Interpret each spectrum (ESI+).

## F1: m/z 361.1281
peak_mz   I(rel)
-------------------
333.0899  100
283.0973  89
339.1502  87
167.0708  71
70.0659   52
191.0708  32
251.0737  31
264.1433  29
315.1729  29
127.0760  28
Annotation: By mass alone: 127.0760 C7H11O2+, 70.0659 C4H8N+. No formula scored well. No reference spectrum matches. RT 611 s.

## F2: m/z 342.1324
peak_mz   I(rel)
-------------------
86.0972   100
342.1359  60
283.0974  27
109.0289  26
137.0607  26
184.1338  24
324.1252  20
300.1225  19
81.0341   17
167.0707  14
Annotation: Losses from the precursor: C2H2O to 300.1225. Candidate ion formulas, none certain: C19H20NO5+, score 0.82. Under C19H20NO5+: fragment formulas: 324.1252 C19H18NO4+, 283.0974 C17H15O4+, 167.0707 C9H11O3+, 137.0607 C8H9O2+, 109.0289 C6H5O2+, 86.0972 C5H12N+, 81.0341 C5H5O+. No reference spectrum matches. RT 611 s.

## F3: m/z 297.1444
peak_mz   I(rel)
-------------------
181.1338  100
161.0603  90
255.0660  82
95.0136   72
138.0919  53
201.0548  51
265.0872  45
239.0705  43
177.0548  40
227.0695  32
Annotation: Ion formula probably C14H21N2O5+. Another ion of the same compound would help confirm this. RT 611 s.
Fragment ions: 95.0136: C5H3O2+; 138.0919: C8H12NO+ (C6H9NO4 lost); 161.0603: C10H9O2+ (C4H12N2O3 lost); 177.0548: C10H9O3+ (C4H12N2O2 lost); 181.1338: C10H17N2O+ (C4H4O4 lost); 201.0548: C12H9O3+ (C2H12N2O2 lost)

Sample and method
Source given for the study: cereal vinegar sediment (food)
Mass spectrometer: Q Exactive HF-X
Study design: Untargeted LC-MS/MS profiling of the metabolite composition of cereal vinegar sediment, a precipitate from traditional grain vinegar. Runs are replicate extracts of the same sediment in positive mode; the hepatoprotective mouse study is not part of these runs.
Method: positive mode, HSS T3, Q Exactive HF-X
Extract: 80% methanol
Material: cereal vinegar sediment
Study: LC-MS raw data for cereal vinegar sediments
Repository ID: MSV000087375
